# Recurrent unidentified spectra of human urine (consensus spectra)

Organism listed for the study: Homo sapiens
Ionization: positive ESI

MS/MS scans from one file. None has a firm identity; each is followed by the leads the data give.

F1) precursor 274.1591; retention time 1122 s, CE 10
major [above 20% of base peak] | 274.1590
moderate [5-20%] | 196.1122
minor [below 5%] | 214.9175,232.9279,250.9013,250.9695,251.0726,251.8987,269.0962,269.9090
The ion is C20H20N+. A better scan would help confirm this.

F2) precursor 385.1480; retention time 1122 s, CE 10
major [above 20% of base peak] | 209.1153 [C10H18NaO3+],385.1476 [precursor]
minor [below 5%] | 99.9095,152.9487,170.9635,195.1156,209.1538 [C13H21O2+],266.7799,344.8753,362.8870
C16H26NaO9+; most likely C16H26O9 as [M+Na]+. No structure assigned. A better scan would help confirm this. (p = 0.91)

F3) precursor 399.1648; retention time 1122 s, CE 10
major [above 20% of base peak] | 177.1275 [C12H17O+],223.1322,399.1633 [precursor]
moderate [5-20%] | 129.0546 [C6H9O3+],205.1222 [C13H17O2+],223.1690 [C14H23O2+],255.1949,335.1493 [C18H23O6+],381.1920
minor [below 5%] | 382.2204
C19H27O9+; most likely C19H26O9 as [M+H]+. No structure assigned. (p = 0.89)

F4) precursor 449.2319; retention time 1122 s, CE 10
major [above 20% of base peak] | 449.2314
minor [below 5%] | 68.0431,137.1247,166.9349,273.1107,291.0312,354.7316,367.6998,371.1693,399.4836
Ion formula probably C20H37N2O7S+. A better scan would help confirm this.

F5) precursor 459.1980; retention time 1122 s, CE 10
major [above 20% of base peak] | 177.1274 [C12H17O+],223.1331 [C13H19O3+]
moderate [5-20%] | 133.0860 [C6H13O3+],205.1225 [C13H17O2+],281.0764 [C12H13N2O6+],301.0714,335.1501 [C18H23O6+],363.1434 [C19H23O7+],381.1540 [C19H25O8+],431.0649
Ion formula probably C20H31N2O10+. A better scan would help confirm this. (p = 0.70)

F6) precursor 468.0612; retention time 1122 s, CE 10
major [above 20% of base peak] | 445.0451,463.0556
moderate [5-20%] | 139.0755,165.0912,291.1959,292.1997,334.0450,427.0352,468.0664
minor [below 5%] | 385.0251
Low-mass fragments fit 165.0912 C10H13O2+, 139.0755 C8H11O2+.

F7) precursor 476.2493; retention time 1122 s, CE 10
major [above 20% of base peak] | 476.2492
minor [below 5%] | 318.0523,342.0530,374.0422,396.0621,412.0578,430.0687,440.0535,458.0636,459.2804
The ion is C22H38NO10+. A better scan would help confirm this.

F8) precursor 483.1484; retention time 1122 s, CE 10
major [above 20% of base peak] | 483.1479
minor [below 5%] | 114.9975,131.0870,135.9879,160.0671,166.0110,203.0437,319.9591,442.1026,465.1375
Mass differences fit H2O to 465.1375.

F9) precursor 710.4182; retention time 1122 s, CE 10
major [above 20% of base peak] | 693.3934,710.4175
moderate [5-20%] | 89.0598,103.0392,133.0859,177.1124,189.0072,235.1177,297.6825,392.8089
Mass differences fit NH3 to 693.3934. Low-mass fragments fit 133.0859 C6H13O3+, 103.0392 C4H7O3+, 89.0598 C4H9O2+. Often a marker: 133.0859 (polyethylene glycol unit), 89.0598 (polyethylene glycol unit); isomers are possible.

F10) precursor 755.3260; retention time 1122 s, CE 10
major [above 20% of base peak] | 642.2664
moderate [5-20%] | 114.0109,215.1005,244.2416,304.0615,382.6683,466.2337 [C26H35NaO6+•],635.1352,746.0429,755.3234 [precursor]
Ion formula probably C38H52NaO14+. A better scan would help confirm this. (p = 0.76)

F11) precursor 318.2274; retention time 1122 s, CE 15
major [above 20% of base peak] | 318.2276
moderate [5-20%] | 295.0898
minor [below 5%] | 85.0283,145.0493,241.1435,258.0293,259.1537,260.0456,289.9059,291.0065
The ion is C16H32NO5+. A better scan would help confirm this.

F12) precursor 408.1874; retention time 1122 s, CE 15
major [above 20% of base peak] | 197.1176 [C11H17O3+],215.1283 [C11H19O4+]
moderate [5-20%] | 151.1120 [C10H15O+],169.1227 [C10H17O2+],293.1389 [C16H21O5+],380.0670
minor [below 5%] | 179.1070 [C11H15O2+],233.1514,320.0451,362.0558
C17H30NO10+; most likely C17H26O10 as [M+NH4]+. No structure assigned. (p = 0.86)

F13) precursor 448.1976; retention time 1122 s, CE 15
major [above 20% of base peak] | 272.1650 [C17H22NO2+],448.1975 [precursor]
moderate [5-20%] | 213.0552 [C13H9O3+],272.0907,272.1302
minor [below 5%] | 127.8486,219.1748,237.1483,262.3254,391.3968
C23H30NO8+; most likely C23H29NO8 as [M+H]+. No structure assigned. (p = 0.72).
Structure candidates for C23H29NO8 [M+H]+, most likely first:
  0.26 CNCCC(Oc1ccc(OC2OC(C(=O)O)C(O)C(O)C2O)cc1C)c1ccccc1
  0.04 CN1CCC23CCCCC2C1C(=O)c1ccc(OC2OC(C(=O)O)C(O)C(O)C2O)cc13
  0.70 none of these

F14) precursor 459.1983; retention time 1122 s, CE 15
major [above 20% of base peak] | 177.1275 [C12H17O+],223.1329 [C13H19O3+]
moderate [5-20%] | 61.0397,133.0858 [C6H13O3+],205.1222 [C13H17O2+],283.0461 [C12H11O8+],283.0817 [C13H15O7+],301.0719,335.1491 [C18H23O6+],385.0616
Ion formula probably C20H31N2O10+. A better scan would help confirm this. (p = 0.70)

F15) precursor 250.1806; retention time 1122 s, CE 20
major [above 20% of base peak] | 58.0653 [C3H8N+],227.0222,250.1795 [precursor]
moderate [5-20%] | 189.9716,196.0291,207.9823,220.0287,227.0952,245.1060,248.0246
C15H24NO2+; most likely C15H23NO2 as [M+H]+. No structure assigned. (p = 0.81).
Structure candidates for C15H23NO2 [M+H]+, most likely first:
  0.43 N,O-Desmethyltramadol, CN(C)CC1CCCCC1(O)c1cccc(O)c1
  0.03 COc1cccc(C2(O)CCCC2CN(C)C)c1
  0.54 none of these

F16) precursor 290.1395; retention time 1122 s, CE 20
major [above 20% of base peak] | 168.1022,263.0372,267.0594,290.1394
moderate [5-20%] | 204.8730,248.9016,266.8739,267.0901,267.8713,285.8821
Tentatively Benzoylecgonine, CN1C2CCC1C(C(=O)O)C(OC(=O)c1ccccc1)C2 (C16H19NO4, [M+H]+).

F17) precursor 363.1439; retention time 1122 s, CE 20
major [above 20% of base peak] | 159.1169 [C12H15+],177.1275 [C12H17O+]
moderate [5-20%] | 117.0697 [C9H9+],206.1259,221.0918,286.1095,317.1381 [C18H21O5+],335.1164,345.1327,363.1432 [precursor]
Ion formula probably C19H23O7+. (p = 0.68)

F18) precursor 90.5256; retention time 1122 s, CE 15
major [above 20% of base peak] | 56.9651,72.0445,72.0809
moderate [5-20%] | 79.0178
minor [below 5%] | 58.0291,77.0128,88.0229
No confident match or formula.

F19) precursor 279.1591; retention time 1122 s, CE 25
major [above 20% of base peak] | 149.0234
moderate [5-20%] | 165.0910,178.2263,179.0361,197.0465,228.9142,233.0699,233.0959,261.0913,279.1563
The ion is C16H23O4+.

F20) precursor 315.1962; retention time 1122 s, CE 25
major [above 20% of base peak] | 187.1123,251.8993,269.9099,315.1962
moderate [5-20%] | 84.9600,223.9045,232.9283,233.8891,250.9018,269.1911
Likely CC(C)c1ccc2c(c1)C(=O)CC1C(C)(C(=O)O)CCCC21C or a close isomer (C20H26O3, [M+H]+).

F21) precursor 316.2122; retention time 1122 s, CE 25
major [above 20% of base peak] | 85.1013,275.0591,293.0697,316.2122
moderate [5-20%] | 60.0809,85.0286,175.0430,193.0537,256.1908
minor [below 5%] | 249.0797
The ion is C16H30NO5+. A better scan would help confirm this. Some main peaks are unassigned, so the spectrum may be mixed.

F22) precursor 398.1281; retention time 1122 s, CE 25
major [above 20% of base peak] | 102.0917 [C5H12NO+],266.1077,318.1705 [C18H24NO4+]
moderate [5-20%] | 84.0811 [C5H10N+],131.0492 [C9H7O+],149.0602 [C9H9O2+],217.0862 [C13H13O3+],222.1103,300.1605 [C18H22NO3+],398.1271 [precursor]
Ion formula probably C18H24NO7S+. (p = 0.72)

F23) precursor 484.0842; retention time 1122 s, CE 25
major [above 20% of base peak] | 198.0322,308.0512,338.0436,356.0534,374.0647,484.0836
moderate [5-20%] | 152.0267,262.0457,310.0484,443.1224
Mass differences fit C6H8O6 to 308.0512.

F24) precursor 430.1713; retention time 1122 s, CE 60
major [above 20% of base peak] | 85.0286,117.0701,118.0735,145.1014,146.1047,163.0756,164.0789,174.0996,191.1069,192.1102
The ion is C19H28NO10+. A better scan would help confirm this. Some main peaks are unassigned, so the spectrum may be mixed.

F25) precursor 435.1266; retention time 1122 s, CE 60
major [above 20% of base peak] | 85.0286 [C4H5O2+],259.0938 [C13H16NaO4+],267.1078 [C10H19O8+]
moderate [5-20%] | 55.0543 [C4H7+],56.9648,84.0809,89.0596 [C4H9O2+],105.0699 [C8H9+],117.0699 [C9H9+],145.1013 [C11H13+]
Ion formula probably C19H24NaO10+. A better scan would help confirm this. (p = 0.75)

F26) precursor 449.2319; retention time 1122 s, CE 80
major [above 20% of base peak] | 60.9578,81.0700 [C6H9+],85.0286 [C4H5O2+]
moderate [5-20%] | 55.0178 [C3H3O+],55.0542 [C4H7+],79.0542 [C6H7+],84.0443 [C4H6NO+],84.0808 [C5H10N+],91.0541 [C7H7+],178.2269
C20H37N2O7S+; most likely C20H36N2O7S as [M+H]+. No structure assigned. A better scan would help confirm this. (p = 0.77)

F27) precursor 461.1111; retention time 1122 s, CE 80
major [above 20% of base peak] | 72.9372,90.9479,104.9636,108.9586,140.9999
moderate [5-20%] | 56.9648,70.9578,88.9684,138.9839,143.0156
Reads as iron adduct ion (FeC18H29O10+). (p = 0.62)

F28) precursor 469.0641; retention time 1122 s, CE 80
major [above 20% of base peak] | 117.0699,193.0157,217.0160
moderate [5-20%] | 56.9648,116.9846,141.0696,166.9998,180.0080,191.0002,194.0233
Low-mass fragments fit 117.0699 C9H9+.

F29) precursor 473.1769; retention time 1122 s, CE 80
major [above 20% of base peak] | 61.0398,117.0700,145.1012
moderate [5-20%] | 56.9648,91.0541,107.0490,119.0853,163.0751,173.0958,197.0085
Tentative formulas, best first: C20H29N2O11+ 0.51. Under C20H29N2O11+: peaks explained: 197.0085 C8H5O6+, 173.0958 C12H13O+, 163.0751 C10H11O2+, 145.1012 C11H13+, 119.0853 C9H11+, 117.0700 C9H9+, 107.0490 C7H7O+, 91.0541 C7H7+.

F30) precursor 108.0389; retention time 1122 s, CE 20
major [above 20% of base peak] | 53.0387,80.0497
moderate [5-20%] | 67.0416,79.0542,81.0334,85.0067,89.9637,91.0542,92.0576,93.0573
Not annotated.

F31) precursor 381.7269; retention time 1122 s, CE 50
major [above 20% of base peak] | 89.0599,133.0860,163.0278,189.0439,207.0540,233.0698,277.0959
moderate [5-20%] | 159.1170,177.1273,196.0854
Low-mass fragments fit 159.1170 C12H15+, 133.0860 C6H13O3+, 89.0599 C4H9O2+. Often a marker: 133.0860 (polyethylene glycol unit), 89.0599 (polyethylene glycol unit); isomers are possible.

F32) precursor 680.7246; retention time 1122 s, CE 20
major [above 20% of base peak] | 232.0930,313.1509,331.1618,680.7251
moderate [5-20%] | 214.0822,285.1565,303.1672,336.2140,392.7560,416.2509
Unknown.

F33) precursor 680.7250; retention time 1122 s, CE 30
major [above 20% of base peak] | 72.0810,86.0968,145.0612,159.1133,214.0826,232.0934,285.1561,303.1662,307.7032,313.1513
Low-mass fragments fit 159.1133 C7H15N2O2+, 145.0612 C5H9N2O3+, 86.0968 C5H12N+, 72.0810 C4H10N+. Often a marker: 86.0968 (leucine or isoleucine immonium); isomers are possible.

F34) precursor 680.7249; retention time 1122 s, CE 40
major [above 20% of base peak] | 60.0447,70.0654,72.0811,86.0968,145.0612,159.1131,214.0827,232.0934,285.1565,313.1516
Low-mass fragments fit 159.1131 C7H15N2O2+, 145.0612 C5H9N2O3+, 86.0968 C5H12N+, 72.0811 C4H10N+, 70.0654 C4H8N+, 60.0447 C2H6NO+. Often a marker: 86.0968 (leucine or isoleucine immonium), 70.0654 (proline immonium); isomers are possible.
